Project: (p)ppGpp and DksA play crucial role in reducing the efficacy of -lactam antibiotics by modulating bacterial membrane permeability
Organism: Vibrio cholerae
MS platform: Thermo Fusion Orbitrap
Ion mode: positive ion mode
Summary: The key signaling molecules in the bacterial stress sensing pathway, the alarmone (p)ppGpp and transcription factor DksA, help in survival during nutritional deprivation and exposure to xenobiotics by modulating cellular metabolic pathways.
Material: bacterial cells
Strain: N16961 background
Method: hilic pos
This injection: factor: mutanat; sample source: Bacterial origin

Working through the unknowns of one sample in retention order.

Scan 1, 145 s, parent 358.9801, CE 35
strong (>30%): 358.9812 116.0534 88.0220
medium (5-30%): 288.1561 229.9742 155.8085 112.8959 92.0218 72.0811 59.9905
Probably not a sample metabolite as such: aluminium adduct ion, AlC15H8O7S+. Confidence 0.62.

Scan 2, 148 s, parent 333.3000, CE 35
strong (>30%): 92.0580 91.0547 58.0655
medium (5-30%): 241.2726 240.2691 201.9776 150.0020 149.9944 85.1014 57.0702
Likely formula C19H40O4 ([M+H]+, ion C19H41O4+).

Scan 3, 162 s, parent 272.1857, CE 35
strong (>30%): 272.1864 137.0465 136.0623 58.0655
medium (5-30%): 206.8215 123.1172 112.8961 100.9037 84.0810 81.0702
Ion formula probably C14H26NO4+.

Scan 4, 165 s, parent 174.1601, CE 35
strong (>30%): 100.0762 [C5H10NO+]
medium (5-30%): 174.1606 [C8H20N3O+ precursor] 159.8105 130.8227 116.8855 58.0653 [C3H8N+] 51.9125
Ion formula probably C8H20N3O+. Class: Carboxylic acids and derivatives. Confidence 0.84.
Candidates for C8H19N3O [M+H]+, with the chance of each: N-[3-(3-aminopropylamino)propyl]acetamide, CC(=O)NCCCNCCCN: 0.42 | not listed: 0.58

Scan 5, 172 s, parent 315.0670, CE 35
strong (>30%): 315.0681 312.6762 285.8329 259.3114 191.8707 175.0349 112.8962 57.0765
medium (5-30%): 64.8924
Likely inorganic or metal-containing ion. Confidence 0.65.

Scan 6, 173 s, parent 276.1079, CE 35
strong (>30%): 138.0556 [C7H8NO2+]
medium (5-30%): 186.0770 [C8H12NO4+] 168.0662 [C8H10NO3+] 144.0661 [C6H10NO3+] 126.0555 [C6H8NO2+] 98.0606 [C5H8NO+] 96.0449 [C5H6NO+] 71.0860 [C5H11+] 59.0495 [C3H7O+] 57.0703 [C4H9+]
Likely N-Acetylmuramic Acid, CC(=O)NC1C(O)OC(CO)C(O)C1OC(C)C(=O)O (C11H19NO8, [M+H-H2O]+). Class: Organooxygen compounds. Confidence 0.80.
Candidates, with the chance of each: N-Acetylmuramic Acid, CC(=O)NC1C(O)OC(CO)C(O)C1OC(C)C(=O)O as [M+H-H2O]+: 0.87 | CC(=O)NC1C2COC(O2)C(O)C1OC(C)C(=O)O as [M+H]+: 0.03 | not listed: 0.10

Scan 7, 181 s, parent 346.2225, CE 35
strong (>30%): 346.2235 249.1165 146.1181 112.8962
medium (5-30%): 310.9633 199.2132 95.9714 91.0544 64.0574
Ion formula probably C17H32NO6+. A better scan would help confirm this.

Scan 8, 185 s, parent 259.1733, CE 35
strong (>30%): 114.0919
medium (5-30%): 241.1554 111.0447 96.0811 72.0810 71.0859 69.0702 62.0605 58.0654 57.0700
Likely formula C13H23NO4 ([M+H]+, ion C13H24NO4+). The selected precursor is its M+1 isotope peak. Confidence 0.91. The spectrum may be mixed.

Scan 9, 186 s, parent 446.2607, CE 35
strong (>30%): 159.1133 [C7H15N2O2+] 99.0445 [C5H7O2+]
medium (5-30%): 410.7922 298.1935 [C18H24N3O+] 260.1613 [C11H22N3O4+] 187.1083 [C8H15N2O3+] 112.8961 86.0967 [C5H12N+] 76.9714 55.0661
Likely formula C19H35N5O7 ([M+H]+, ion C19H36N5O7+). A better scan would help confirm this. Confidence 0.88.

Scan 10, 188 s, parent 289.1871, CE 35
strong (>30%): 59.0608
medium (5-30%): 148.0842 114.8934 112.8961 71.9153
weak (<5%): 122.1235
Formula candidates: C12H25N4O4+ 0.11.

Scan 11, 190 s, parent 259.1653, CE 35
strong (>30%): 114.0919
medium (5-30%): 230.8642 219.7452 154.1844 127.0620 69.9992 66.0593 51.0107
Ion formula probably C12H23N2O4+. The spectrum may be mixed.

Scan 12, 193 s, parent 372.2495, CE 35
strong (>30%): 114.0919 [C6H12NO+] 112.8964
medium (5-30%): 372.2479 [C18H34N3O5+ precursor] 228.1610 [C12H22NO3+] 227.1759 [C12H23N2O2+] 159.1326 148.0323 111.0444 [C6H7O2+] 69.9099
Ion formula probably C18H34N3O5+. Confidence 0.68.

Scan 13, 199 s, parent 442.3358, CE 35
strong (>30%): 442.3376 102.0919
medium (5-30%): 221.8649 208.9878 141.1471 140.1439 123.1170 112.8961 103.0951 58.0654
Likely formula C24H44N2O5 ([M+H]+, ion C24H45N2O5+). The selected precursor is its M+1 isotope peak. Confidence 0.84.

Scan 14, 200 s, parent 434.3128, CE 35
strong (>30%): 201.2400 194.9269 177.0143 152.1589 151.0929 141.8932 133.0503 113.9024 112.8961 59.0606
Ion formula probably C23H40N5O3+. This ion alone may not settle the call. Much of the strong signal is not assigned to this ion.

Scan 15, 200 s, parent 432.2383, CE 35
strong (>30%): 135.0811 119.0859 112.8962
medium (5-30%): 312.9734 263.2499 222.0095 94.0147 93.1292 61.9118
Ion formula probably C24H34NO6+. This ion alone may not settle the call. Much of the strong signal is not assigned to this ion.

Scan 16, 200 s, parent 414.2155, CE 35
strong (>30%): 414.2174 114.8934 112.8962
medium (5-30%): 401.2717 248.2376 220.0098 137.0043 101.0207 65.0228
Ion formula probably C21H33KN3O3+. This ion alone may not settle the call. Much of the strong signal is not assigned to this ion. The spectrum may be mixed.

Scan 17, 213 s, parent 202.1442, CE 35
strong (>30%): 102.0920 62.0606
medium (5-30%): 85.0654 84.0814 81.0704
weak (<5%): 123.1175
Formula candidates: C10H20NO3+ 0.92. Under C10H20NO3+: main product ions: 123.1175 C9H15+, 102.0920 C5H12NO+, 85.0654 C5H9O+, 84.0814 C5H10N+, 81.0704 C6H9+, 62.0606 C2H8NO+. The spectrum may be mixed.

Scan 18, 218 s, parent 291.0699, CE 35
strong (>30%): 159.0283 [C5H4N4NaO+] 59.0494 [C3H7O+] 57.0337 [C3H5O+]
medium (5-30%): 164.7998 139.0768 [C8H11O2+] 132.0591 114.8934 68.0456 56.9035
Ion formula C10H12N4NaO5+; adduct and structure open. A better scan would help confirm this. Confidence 0.94. The spectrum may be mixed.
Candidates for C10H12N4O5 [M+Na]+, with the chance of each: Inosine, O=c1nc[nH]c2c1ncn2C1OC(CO)C(O)C1O: 0.43 | not listed: 0.57

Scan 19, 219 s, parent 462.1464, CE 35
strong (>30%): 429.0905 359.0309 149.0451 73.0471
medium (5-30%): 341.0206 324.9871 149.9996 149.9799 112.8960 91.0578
Likely siloxane background ion. Confidence 0.95.

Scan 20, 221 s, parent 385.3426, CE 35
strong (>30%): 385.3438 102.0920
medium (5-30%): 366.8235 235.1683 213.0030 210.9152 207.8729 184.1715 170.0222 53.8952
Ion formula C22H45N2O3+; adduct and structure open. A better scan would help confirm this.

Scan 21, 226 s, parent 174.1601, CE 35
strong (>30%): 100.0763 [C5H10NO+]
medium (5-30%): 174.1611 [C8H20N3O+ precursor] 150.9781 150.0008 149.9929 149.9760 149.9672 132.0810 56.9406 51.0134
Likely formula C8H19N3O ([M+H]+, ion C8H20N3O+). Class: Carboxylic acids and derivatives. Confidence 0.87. The spectrum may be mixed.
Candidates for C8H19N3O [M+H]+, with the chance of each: N-[3-(3-aminopropylamino)propyl]acetamide, CC(=O)NCCCNCCCN: 0.17 | not listed: 0.83

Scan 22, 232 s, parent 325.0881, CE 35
strong (>30%): 174.0392 [C5H5N5NaO+]
medium (5-30%): 282.7032 276.1100 270.0128 203.1918 195.0817 149.1971 120.0216 73.8918
Likely guanine, Nc1nc(O)c2[nH]cnc2n1 (C5H5N5O, [2M+Na]+). Class: Imidazopyrimidines. This ion alone may not settle the call. Confidence 0.84.

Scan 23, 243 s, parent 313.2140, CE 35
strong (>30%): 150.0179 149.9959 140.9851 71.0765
Ion formula C16H34KO3+; adduct and structure open. This ion alone may not settle the call. Much of the strong signal is not assigned to this ion.

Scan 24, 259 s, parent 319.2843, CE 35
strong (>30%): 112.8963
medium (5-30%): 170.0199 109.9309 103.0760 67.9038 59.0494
Unassigned.

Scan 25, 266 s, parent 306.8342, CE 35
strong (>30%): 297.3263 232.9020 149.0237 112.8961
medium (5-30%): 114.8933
Likely inorganic or metal-containing ion. Confidence 0.80. The spectrum may be mixed.

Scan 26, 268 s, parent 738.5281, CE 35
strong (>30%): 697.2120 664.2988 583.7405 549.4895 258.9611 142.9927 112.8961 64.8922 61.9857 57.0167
Ion formula probably C38H77NO10P+. Much of the strong signal is not assigned to this ion.

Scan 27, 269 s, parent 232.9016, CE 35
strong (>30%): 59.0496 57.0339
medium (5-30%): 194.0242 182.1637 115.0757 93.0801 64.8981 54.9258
No annotation. The spectrum may be mixed.

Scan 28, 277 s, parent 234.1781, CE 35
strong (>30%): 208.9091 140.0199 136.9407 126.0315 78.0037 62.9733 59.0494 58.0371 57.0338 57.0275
Ion formula C12H25O4+; adduct and structure open. The selected precursor is its M+1 isotope peak.

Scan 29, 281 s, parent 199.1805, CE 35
strong (>30%): 74.0969 [C4H12N+]
medium (5-30%): 199.1812 [C11H23N2O+ precursor] 174.8112 149.9896 100.0761 [C5H10NO+] 82.9230 68.9150 64.9236 62.9741 55.0545 [C4H7+]
Ion formula probably C11H23N2O+. Class: Organic carbonic acids and derivatives. Confidence 0.63.
Candidates for C11H22N2O [M+H]+, with the chance of each: 3-cyclohexyl-1,1-diethylurea, CCN(CC)C(=O)NC1CCCCC1: 0.46 | not listed: 0.54

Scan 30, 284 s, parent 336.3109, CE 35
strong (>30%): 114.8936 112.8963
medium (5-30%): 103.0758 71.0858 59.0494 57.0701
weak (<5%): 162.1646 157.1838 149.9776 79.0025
Ion formula probably C18H42NO4+. Much of the strong signal is not assigned to this ion. The spectrum may be mixed.

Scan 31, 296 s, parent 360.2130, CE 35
strong (>30%): 116.0534 72.0813 [C4H10N+]
medium (5-30%): 231.9710 231.1712 [C11H23N2O3+] 229.1192 [C10H17N2O4+] 118.1421 112.8961 88.0218 86.0968 [C5H12N+] 59.9905
Likely formula C16H29N3O6 ([M+H]+, ion C16H30N3O6+). Confidence 0.86.

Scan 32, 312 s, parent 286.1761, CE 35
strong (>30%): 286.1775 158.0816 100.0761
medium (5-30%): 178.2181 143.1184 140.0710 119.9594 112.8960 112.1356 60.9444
Formula candidates: C13H24N3O4+ 0.64. The first would be C13H23N3O4 as [M+H]+. Under C13H24N3O4+: peaks explained: 158.0816 C7H12NO3+, 143.1184 C7H15N2O+, 140.0710 C7H10NO2+, 100.0761 C5H10NO+.

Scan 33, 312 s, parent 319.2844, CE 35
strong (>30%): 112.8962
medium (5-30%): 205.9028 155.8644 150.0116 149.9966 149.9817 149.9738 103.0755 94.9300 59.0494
No annotation. The spectrum may be mixed.

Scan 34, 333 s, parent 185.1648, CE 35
strong (>30%): 185.1656 [C10H21N2O+ precursor] 123.1174 [C9H15+] 112.0761 [C6H10NO+] 84.0811 [C5H10N+] 81.0702 [C6H9+] 58.0654 [C3H8N+]
medium (5-30%): 170.1915 85.0845 67.0968 65.9679
Ion formula probably C10H21N2O+. Confidence 0.82.
